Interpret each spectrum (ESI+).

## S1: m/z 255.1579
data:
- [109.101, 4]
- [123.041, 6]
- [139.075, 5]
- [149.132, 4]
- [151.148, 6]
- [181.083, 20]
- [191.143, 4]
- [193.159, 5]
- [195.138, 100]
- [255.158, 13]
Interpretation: Likely formula C14H22O4 ([M+H]+, ion C14H23O4+). (p = 0.86). It comes off at 3.2 min.
Peak formulas, by exact mass: 255.158 C14H23O4+ precursor; 195.138 C12H19O2+ loss of C2H4O2; 193.159 C13H21O+ loss of CH2O3; 191.143 C13H19O+ loss of CH2O2 + H2O; 151.148 C11H19+; 149.132 C11H17+; 139.075 C8H11O2+; 109.101 C8H13+

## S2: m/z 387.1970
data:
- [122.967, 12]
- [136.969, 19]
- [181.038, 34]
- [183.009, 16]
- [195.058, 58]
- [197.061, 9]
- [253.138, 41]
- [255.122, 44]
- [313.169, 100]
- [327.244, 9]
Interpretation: Tentative composition C17H32NaO8+. This scan alone may not settle the call. Much of the strong signal is not assigned to this ion. It comes off at 3.3 min.

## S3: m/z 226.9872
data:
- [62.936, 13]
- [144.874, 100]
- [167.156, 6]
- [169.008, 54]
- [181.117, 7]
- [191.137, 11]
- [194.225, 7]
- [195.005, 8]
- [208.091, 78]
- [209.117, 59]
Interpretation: Reads as salt cluster ion (C4H7O5Na4+). This scan alone may not settle the call. (p = 0.95). It comes off at 3.3 min.

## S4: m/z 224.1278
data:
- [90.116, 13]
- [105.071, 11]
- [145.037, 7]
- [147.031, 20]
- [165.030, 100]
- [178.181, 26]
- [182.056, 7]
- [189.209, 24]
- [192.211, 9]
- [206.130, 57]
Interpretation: Tentative composition C12H18NO3+. This scan alone may not settle the call. Much of the strong signal is not assigned to this ion. It comes off at 3.7 min.

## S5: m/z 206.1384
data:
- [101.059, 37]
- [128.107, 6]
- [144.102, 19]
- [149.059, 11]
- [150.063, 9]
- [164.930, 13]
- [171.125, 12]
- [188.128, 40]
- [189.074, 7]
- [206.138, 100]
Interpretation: Likely formula C9H19NO4 ([M+H]+, ion C9H20NO4+). (p = 0.70). It comes off at 3.7 min.
Peak formulas, by exact mass: 206.138 C9H20NO4+ precursor; 188.128 C9H18NO3+ loss of H2O; 144.102 C7H14NO2+ loss of C2H6O2; 128.107 C7H14NO+ loss of C2H6O3; 101.059 C5H9O2+
Possible structures for C9H19NO4 [M+H]+ (probability): 2-(hydroxymethyl)-6-propylpiperidine-3,4,5-triol, CCCC1NC(CO)C(O)C(O)C1O 0.15; Dexpanthenol, CC(C)(CO)C(O)C(=O)NCCCO 0.04; 2-propylazepane-3,4,5,6-tetrol, CCCC1NCC(O)C(O)C(O)C1O 0.04; none of these 0.77

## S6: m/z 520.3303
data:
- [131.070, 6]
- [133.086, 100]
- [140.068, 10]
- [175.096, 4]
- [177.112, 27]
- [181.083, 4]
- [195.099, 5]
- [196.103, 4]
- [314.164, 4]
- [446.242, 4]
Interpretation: Tentatively undecaethylene glycol, OCCOCCOCCOCCOCCOCCOCCOCCOCCOCCOCCO (C22H46O12, [M+NH4]+). Class: Organooxygen compounds. (p = 0.63). It comes off at 3.2 min.
Peak formulas, by exact mass: 177.112 C8H17O4+; 133.086 C6H13O3+; 131.070 C6H11O3+
Possible structures for C22H46O12 [M+NH4]+ (probability): undecaethylene glycol, OCCOCCOCCOCCOCCOCCOCCOCCOCCOCCOCCO 0.63; none of these 0.37

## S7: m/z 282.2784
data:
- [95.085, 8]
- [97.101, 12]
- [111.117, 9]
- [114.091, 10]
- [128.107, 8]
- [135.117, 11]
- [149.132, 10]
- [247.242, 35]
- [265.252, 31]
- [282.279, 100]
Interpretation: Tentatively the lipid FA 18:1 amide (C18H35NO, [M+H]+). (p = 0.61). It comes off at 3.5 min.
Peak formulas, by exact mass: 282.279 C18H36NO+ precursor; 265.252 C18H33O+ loss of NH3; 247.242 C18H31+ loss of H2O + NH3; 149.132 C11H17+; 135.117 C10H15+; 128.107 C7H14NO+; 114.091 C6H12NO+; 111.117 C8H15+; 97.101 C7H13+; 95.085 C7H11+

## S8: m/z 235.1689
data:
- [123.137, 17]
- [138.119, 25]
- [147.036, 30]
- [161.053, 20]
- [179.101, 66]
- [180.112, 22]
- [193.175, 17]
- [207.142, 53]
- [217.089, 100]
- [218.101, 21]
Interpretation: Tentative composition C15H23O2+. This scan alone may not settle the call. Much of the strong signal is not assigned to this ion. It comes off at 3.7 min.

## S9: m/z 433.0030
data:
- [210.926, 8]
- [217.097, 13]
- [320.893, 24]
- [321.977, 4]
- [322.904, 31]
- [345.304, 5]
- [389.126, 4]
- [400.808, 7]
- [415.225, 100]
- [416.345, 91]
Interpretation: Reads as inorganic or metal-containing ion. This scan alone may not settle the call. (p = 0.78). It comes off at 3.4 min.

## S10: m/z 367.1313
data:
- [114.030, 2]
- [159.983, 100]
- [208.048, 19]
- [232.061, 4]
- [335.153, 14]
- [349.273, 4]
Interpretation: Composition C17H23N2O5S+; not identified further. This scan alone may not settle the call. It comes off at 3.6 min.

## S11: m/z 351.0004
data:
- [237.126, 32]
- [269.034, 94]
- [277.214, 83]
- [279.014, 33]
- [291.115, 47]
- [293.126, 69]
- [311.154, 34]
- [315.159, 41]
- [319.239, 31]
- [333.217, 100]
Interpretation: Reads as salt cluster ion (C8H12O8Na5+). This scan alone may not settle the call. (p = 0.77). It comes off at 3.4 min.

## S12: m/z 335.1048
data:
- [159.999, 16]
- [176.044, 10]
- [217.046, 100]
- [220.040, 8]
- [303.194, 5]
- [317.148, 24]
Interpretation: Composition C16H19N2O4S+; not identified further. This scan alone may not settle the call. Much of the strong signal is not assigned to this ion. It comes off at 3.8 min.

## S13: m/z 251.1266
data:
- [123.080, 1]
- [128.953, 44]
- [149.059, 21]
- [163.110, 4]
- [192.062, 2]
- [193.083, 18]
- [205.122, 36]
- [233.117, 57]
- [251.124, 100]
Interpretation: Mass differences fit H2O to 233.117, CH2O2 to 205.122. Formula: undetermined. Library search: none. It comes off at 3.3 min.

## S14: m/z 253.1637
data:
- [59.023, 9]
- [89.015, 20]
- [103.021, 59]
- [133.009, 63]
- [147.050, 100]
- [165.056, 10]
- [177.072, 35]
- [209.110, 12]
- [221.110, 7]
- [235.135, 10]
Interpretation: Composition C11H25O6+; not identified further. This scan alone may not settle the call. Much of the strong signal is not assigned to this ion. It comes off at 3.8 min.

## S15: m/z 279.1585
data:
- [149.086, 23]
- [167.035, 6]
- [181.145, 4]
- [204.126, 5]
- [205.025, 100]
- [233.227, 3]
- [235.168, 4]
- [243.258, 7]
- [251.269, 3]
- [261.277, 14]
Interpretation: Tentative composition C16H23O4+. This scan alone may not settle the call. Much of the strong signal is not assigned to this ion. It comes off at 3.6 min.

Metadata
Organism or sample type: Homo sapiens
Mass spectrometer: LTQ Orbitrap Velos
Study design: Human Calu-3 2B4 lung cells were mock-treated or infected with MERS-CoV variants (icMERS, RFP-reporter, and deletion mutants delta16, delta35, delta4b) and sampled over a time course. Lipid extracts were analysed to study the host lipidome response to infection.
Material: Calu-3 2B4 cells
Method: lipidomics, positive mode
Treatment: MERS-CoV expressing RFP infection
Time: 0 hours
Dataset: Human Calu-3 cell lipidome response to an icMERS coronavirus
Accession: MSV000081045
